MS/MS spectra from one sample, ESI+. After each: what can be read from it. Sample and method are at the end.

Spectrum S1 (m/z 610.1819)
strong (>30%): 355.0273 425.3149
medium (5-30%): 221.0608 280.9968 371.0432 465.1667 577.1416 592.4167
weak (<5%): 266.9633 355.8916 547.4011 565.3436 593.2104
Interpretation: Reads as siloxane background ion. A better scan would help confirm this. Retention 7.9 min.

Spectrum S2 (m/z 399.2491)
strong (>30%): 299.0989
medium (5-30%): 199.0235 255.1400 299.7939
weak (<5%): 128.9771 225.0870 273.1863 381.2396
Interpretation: The ion is C18H40O7P+. A better scan would help confirm this. Much of the strong signal is not assigned to this ion. Retention 9.5 min.

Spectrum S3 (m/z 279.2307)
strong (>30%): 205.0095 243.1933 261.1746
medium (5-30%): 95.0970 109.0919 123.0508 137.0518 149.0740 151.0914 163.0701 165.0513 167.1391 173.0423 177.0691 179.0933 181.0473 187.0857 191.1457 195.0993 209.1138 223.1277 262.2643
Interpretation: The ion is C18H31O2+. A better scan would help confirm this. Much of the strong signal is not assigned to this ion. Retention 9.1 min.

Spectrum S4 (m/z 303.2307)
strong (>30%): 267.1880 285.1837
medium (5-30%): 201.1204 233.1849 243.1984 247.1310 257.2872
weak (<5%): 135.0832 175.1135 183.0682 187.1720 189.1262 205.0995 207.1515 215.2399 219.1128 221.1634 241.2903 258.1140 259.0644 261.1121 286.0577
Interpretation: Tentative composition C20H31O2+. A better scan would help confirm this. Much of the strong signal is not assigned to this ion. Retention 7.9 min.

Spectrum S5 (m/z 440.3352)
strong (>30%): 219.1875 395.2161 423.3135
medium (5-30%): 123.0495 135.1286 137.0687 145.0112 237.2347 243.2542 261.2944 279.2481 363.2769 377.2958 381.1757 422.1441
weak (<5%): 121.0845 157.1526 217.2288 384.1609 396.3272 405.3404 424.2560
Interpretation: Tentative composition C25H46NO5+. Retention 10.1 min.

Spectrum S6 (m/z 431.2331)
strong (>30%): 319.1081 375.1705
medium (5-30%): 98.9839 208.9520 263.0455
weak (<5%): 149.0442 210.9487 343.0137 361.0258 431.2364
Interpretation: Neutral losses: C4H8 to 375.1705. Ranked ion formulas (unconfirmed): C25H36O4P+, score 0.11. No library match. Retention 9.6 min.

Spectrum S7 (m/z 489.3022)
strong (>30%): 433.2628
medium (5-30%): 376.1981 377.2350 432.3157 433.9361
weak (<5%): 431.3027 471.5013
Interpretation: Tentative composition C29H44O4P+. The selected precursor is its M+2 isotope peak. Retention 9.9 min.

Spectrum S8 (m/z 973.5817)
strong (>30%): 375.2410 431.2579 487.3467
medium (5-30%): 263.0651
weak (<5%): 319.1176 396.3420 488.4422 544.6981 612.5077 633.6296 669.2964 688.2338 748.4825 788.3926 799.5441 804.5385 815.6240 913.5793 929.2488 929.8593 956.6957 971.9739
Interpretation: C58H87O8P2+; most likely C29H43O4P as [2M+H]+. No structure assigned. Another ion of the same compound would help confirm this. Retention 10.0 min.
Annotated peaks: 431.2579 C29H35O3+; 375.2410 C16H41O5P2+

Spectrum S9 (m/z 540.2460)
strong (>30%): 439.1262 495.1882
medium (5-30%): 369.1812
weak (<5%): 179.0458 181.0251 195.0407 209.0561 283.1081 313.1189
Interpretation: Neutral losses: C2H7N to 495.1882. Ranked ion formulas (unconfirmed): C23H44NO9P2+, score 0.37. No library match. Retention 7.5 min.

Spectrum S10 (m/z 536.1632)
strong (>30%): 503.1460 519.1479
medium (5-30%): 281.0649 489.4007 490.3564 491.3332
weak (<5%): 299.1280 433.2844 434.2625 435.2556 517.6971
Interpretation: Reads as siloxane background ion. A better scan would help confirm this. Retention 9.3 min.

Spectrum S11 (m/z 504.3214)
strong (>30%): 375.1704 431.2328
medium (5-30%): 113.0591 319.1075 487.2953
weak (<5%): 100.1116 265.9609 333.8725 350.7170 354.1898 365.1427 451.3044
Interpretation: Tentative composition C29H47NO4P+. Retention 8.4 min.
Candidates for C29H43O4P [M+NH4]+, with the chance of each: 29% CC(C)(C)c1cc2c(c(C(C)(C)C)c1)OP(=O)(O)Oc1c(cc(C(C)(C)C)cc1C(C)(C)C)C2; 71% something else
Annotated peaks: 487.2953 C29H44O4P+; 431.2328 C25H36O4P+; 375.1704 C21H28O4P+; 319.1075 C17H20O4P+

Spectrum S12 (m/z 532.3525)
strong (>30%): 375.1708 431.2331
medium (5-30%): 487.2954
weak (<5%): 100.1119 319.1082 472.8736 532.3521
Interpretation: Neutral losses: C2H7N to 487.2954. Ranked ion formulas (unconfirmed): C31H51NO4P+, score 0.29. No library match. Retention 8.2 min.

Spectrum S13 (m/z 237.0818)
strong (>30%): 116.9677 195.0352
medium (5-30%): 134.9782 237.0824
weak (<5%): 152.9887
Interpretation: Likely calcium adduct ion: CaC8H21O3S+. Retention 10.1 min.

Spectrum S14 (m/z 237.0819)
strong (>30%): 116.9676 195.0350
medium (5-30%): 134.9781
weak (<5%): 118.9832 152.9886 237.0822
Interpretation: Likely calcium adduct ion: CaC8H21O3S+. Retention 9.1 min.

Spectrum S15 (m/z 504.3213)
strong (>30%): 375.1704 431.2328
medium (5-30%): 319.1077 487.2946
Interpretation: Tentative composition C29H47NO4P+. Retention 9.5 min.
Candidates for C29H43O4P [M+NH4]+, with the chance of each: 46% CC(C)(C)c1cc2c(c(C(C)(C)C)c1)OP(=O)(O)Oc1c(cc(C(C)(C)C)cc1C(C)(C)C)C2; 54% something else
Annotated peaks: 487.2946 C29H44O4P+; 431.2328 C25H36O4P+; 375.1704 C21H28O4P+; 319.1077 C17H20O4P+

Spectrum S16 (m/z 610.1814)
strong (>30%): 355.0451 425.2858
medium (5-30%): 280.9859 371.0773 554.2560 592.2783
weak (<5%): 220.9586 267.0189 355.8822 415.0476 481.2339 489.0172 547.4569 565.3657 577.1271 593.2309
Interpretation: Reads as siloxane background ion. A better scan would help confirm this. Retention 9.3 min.

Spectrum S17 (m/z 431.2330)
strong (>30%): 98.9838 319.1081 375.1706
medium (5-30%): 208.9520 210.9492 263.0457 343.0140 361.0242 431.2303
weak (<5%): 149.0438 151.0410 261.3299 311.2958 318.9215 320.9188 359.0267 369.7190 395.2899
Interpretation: Neutral losses: C4H8 to 375.1706. Ranked ion formulas (unconfirmed): C25H36O4P+, score 0.08. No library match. Retention 8.6 min.

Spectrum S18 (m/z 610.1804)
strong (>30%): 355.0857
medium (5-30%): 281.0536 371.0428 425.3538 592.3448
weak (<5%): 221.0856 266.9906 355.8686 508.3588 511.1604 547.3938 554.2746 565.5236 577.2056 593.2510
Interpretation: Reads as siloxane background ion. A better scan would help confirm this. Retention 10.3 min.

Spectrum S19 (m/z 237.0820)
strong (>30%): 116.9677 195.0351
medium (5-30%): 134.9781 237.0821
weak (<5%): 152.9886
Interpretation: Likely calcium adduct ion: CaC8H21O3S+. Retention 7.9 min.

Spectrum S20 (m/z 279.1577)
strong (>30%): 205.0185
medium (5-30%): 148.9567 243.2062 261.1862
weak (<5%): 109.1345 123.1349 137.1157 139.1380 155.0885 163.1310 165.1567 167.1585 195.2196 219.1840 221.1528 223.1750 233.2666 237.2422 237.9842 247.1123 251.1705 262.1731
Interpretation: The ion is C16H23O4+. A better scan would help confirm this. Much of the strong signal is not assigned to this ion. Retention 10.2 min.

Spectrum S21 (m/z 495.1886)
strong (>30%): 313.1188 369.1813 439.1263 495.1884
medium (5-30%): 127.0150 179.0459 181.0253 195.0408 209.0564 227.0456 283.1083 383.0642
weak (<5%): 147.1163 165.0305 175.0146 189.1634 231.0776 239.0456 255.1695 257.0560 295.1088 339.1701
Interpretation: Neutral losses: C4H8 to 439.1263. Ranked ion formulas (unconfirmed): C21H37O9P2+, score 0.59. If right, neutral C21H36O9P2, [M+H]+. Under C21H37O9P2+: fragments: 439.1263 C17H29O9P2+, 383.0642 C13H21O9P2+, 369.1813 C19H30O5P+, 313.1188 C15H22O5P+, 283.1083 C14H20O4P+, 227.0456 C10H12O4P+, 209.0564 C7H14O5P+, 195.0408 C6H12O5P+, 181.0253 C5H10O5P+, 179.0459 C6H12O4P+, 127.0150 C2H8O4P+. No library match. Retention 7.5 min.

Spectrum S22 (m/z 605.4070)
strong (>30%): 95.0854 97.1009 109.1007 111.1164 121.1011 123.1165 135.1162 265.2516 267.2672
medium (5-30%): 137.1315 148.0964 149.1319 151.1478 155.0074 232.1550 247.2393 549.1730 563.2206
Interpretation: Fragments with one fitting formula: 151.1478 C11H19+, 149.1319 C11H17+, 148.0964 C6H14NO3+, 137.1315 C10H17+, 135.1162 C10H15+, 123.1165 C9H15+, 121.1011 C9H13+, 111.1164 C8H15+, 109.1007 C8H13+, 97.1009 C7H13+, 95.0854 C7H11+. No formula scored well. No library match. Retention 8.8 min.

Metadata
Species: Mus musculus
Acquired on: LTQ Orbitrap Velos Pro
Run details: method: lipidomics LC-MS/MS positive mode, LTQ Orbitrap Velos Pro; time: 2 days; material: lung
Project: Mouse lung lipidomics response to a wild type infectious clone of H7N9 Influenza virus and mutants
